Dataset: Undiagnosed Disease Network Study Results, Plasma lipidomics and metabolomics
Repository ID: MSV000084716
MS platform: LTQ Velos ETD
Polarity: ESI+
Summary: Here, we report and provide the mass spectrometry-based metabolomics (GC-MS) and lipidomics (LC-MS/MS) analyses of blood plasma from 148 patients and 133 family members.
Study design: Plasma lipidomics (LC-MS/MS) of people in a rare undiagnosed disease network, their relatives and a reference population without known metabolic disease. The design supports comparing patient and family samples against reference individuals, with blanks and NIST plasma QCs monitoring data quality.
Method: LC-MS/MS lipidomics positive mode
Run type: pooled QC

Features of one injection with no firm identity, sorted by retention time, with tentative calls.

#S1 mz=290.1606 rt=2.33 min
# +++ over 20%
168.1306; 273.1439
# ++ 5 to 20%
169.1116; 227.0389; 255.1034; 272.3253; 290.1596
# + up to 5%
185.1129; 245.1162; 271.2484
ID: Composition C13H24NO6+; not identified further. This scan alone may not settle the call. Much of the strong signal is not assigned to this ion.

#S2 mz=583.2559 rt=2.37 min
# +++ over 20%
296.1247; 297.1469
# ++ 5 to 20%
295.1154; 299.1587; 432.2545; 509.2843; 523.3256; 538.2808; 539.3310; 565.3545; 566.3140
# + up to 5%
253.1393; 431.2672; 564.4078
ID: Composition C33H35N4O6+; not identified further. This scan alone may not settle the call.
Annotated peaks: 296.1247: C13H18N3O5+; 297.1469: C17H19N3O2+•

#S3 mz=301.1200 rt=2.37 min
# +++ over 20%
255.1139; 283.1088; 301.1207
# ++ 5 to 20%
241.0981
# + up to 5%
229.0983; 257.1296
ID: Ion C16H17N2O4+, likely [M+H]+ of C16H16N2O4; structure open.
Annotated peaks: 241.0981: C14H13N2O2+; 255.1139: C15H15N2O2+; 283.1088: C16H15N2O3+; 301.1207: C16H17N2O4+ precursor
Candidates for C16H16N2O4 [M+H]+, with the chance of each: C=CC1=C(C)C(=CC2=C(C)C(=CCC(=O)O)C(=O)N2)NC1=O (in silico) 0.05; C=CC1=C(C)C(=O)NC1=CC1=C(C)C(=CCC(=O)O)C(=O)N1 (in silico) 0.05; other 0.90

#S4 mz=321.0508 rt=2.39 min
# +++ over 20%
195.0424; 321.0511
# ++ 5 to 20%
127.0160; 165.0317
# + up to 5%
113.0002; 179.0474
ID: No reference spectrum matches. Formula candidates: C8H19O9P2+ (100% of fragment height); C14H15ClNaO5+ (100% of fragment height). If right, neutral C8H18O9P2, [M+H]+. Under C8H19O9P2+: main product ions: 195.0424 C6H12O5P+, 165.0317 C5H10O4P+, 127.0160 C2H8O4P+.

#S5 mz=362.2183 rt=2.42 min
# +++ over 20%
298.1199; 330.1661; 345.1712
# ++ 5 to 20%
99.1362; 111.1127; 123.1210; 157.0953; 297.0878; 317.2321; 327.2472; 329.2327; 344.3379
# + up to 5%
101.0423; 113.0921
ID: Composition C17H32NO7+; not identified further. This scan alone may not settle the call.

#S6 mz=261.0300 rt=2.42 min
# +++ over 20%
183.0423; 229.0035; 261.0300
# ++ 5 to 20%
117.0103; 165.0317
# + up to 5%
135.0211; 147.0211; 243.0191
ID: Reads as metal adduct ion.

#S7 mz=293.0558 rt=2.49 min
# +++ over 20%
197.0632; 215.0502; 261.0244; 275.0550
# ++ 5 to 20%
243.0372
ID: Reads as inorganic or metal-containing ion. This scan alone may not settle the call.

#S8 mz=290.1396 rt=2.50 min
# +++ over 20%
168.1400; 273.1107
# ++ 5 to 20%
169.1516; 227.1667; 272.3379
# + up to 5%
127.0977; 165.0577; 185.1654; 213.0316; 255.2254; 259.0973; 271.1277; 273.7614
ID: Best ion formula, uncertain: C16H20NO4+. This scan alone may not settle the call.

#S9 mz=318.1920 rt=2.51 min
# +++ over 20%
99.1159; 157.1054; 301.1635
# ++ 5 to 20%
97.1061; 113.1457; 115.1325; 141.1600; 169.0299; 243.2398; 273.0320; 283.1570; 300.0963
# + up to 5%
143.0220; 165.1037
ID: Composition C15H28NO6+; not identified further. This scan alone may not settle the call.

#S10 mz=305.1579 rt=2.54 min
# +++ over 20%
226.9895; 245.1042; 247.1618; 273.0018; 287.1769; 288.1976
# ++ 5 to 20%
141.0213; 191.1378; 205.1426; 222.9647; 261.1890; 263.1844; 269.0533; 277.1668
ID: Composition C12H26NaO7+; not identified further. This ion alone may not settle the call.

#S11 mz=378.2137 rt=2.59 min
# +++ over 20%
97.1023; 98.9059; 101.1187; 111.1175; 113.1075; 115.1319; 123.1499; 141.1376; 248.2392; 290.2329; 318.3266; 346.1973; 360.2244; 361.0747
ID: Best ion formula, uncertain: C17H32NO8+. This ion alone may not settle the call.

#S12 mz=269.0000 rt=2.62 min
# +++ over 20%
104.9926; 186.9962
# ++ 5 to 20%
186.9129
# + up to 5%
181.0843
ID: Best ion formula, uncertain: C10H7Cl2N4O+. This scan alone may not settle the call. Much of the strong signal is not assigned to this ion.

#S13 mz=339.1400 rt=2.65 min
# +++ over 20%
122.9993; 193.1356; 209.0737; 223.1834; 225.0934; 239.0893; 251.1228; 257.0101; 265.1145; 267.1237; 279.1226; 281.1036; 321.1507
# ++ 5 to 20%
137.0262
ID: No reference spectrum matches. No confident formula.

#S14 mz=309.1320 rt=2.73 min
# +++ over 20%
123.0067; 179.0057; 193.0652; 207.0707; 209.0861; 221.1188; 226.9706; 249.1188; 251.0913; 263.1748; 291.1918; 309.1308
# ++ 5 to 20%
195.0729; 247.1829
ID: Composition C14H22NaO6+; not identified further. This scan alone may not settle the call. Much of the strong signal is not assigned to this ion.

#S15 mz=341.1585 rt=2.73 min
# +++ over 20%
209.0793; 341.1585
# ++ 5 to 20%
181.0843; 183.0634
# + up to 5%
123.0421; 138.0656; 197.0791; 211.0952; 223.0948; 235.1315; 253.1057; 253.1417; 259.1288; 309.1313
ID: Ion C15H26NaO7+, likely [M+Na]+ of C15H26O7; structure open.
Annotated peaks: 123.0421: C5H8NaO2+; 181.0843: C8H14NaO3+; 183.0634: C7H12NaO4+; 197.0791: C8H14NaO4+; 209.0793: C9H14NaO4+; 211.0952: C9H16NaO4+; 223.0948: C10H16NaO4+; 235.1315: C12H20NaO3+; 253.1057: C11H18NaO5+; 253.1417: C12H22NaO4+; 309.1313: C14H22NaO6+; 341.1585: C15H26NaO7+ precursor

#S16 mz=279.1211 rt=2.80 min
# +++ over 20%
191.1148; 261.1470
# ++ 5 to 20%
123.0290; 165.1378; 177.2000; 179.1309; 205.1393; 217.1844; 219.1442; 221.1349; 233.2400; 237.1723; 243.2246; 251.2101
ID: Best ion formula, uncertain: C13H20NaO5+. This scan alone may not settle the call. Much of the strong signal is not assigned to this ion.

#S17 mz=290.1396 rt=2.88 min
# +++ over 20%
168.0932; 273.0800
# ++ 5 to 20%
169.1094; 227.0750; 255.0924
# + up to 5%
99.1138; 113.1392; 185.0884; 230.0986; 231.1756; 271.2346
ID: Composition C16H20NO4+; not identified further. This scan alone may not settle the call. Much of the strong signal is not assigned to this ion.

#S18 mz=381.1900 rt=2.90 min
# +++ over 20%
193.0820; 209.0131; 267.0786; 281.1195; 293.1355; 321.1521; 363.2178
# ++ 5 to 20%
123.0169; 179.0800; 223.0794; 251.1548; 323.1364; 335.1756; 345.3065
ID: Best ion formula, uncertain: C18H30NaO7+. This scan alone may not settle the call. Much of the strong signal is not assigned to this ion.

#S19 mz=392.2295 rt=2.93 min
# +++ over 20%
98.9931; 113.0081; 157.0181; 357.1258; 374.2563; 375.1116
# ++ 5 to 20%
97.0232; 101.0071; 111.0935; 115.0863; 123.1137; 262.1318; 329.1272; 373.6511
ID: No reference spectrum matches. No confident formula. Small ions: 115.0863 C5H11N2O+.

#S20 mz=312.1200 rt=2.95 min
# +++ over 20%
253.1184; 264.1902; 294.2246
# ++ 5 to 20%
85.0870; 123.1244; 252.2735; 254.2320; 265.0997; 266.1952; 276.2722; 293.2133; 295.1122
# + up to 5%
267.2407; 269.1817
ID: Best ion formula, uncertain: C16H19NNaO4+. This ion alone may not settle the call.

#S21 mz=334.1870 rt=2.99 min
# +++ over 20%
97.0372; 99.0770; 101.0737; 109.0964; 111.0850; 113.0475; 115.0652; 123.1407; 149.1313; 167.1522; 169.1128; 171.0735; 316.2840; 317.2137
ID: Composition C15H28NO7+; not identified further. This scan alone may not settle the call. Much of the strong signal is not assigned to this ion.

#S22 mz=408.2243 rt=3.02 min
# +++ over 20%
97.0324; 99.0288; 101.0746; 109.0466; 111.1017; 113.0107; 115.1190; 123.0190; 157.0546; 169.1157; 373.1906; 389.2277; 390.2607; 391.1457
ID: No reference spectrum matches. No confident formula. Small ions: 123.0190 C5H3N2O2+.

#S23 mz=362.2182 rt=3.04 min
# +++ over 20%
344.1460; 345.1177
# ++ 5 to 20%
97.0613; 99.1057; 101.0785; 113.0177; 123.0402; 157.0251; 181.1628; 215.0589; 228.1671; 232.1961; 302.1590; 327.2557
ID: Composition C17H32NO7+; not identified further. This scan alone may not settle the call. Much of the strong signal is not assigned to this ion.

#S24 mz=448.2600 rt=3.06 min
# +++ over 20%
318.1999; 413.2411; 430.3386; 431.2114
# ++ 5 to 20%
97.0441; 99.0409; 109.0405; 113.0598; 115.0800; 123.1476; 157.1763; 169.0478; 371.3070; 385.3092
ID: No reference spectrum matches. No confident formula. Small ions: 109.0405 C5H5N2O+.

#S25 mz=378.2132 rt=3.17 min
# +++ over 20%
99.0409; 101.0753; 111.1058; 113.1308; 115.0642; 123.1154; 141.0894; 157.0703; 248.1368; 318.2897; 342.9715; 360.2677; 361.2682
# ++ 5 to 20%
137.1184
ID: Best ion formula, uncertain: C17H32NO8+. This scan alone may not settle the call. Much of the strong signal is not assigned to this ion.

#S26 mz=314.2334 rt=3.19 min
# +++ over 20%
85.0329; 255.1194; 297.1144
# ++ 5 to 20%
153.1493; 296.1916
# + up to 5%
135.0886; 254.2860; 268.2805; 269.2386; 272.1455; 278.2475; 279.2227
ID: Composition C17H32NO4+; not identified further. This scan alone may not settle the call. Much of the strong signal is not assigned to this ion.

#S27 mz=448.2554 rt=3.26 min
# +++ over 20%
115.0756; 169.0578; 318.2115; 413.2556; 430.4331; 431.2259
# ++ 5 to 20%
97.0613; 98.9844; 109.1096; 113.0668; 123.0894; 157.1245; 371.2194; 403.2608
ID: Best ion formula, uncertain: C21H38NO9+. This scan alone may not settle the call.

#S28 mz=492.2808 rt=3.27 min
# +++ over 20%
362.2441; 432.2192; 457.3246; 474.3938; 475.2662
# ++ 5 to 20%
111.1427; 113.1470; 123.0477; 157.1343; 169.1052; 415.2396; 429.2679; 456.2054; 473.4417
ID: Composition C23H42NO10+; not identified further. This scan alone may not settle the call. Much of the strong signal is not assigned to this ion.

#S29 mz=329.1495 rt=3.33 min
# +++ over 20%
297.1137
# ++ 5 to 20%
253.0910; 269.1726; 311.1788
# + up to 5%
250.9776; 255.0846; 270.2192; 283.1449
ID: Composition C18H21N2O4+; not identified further. This scan alone may not settle the call.
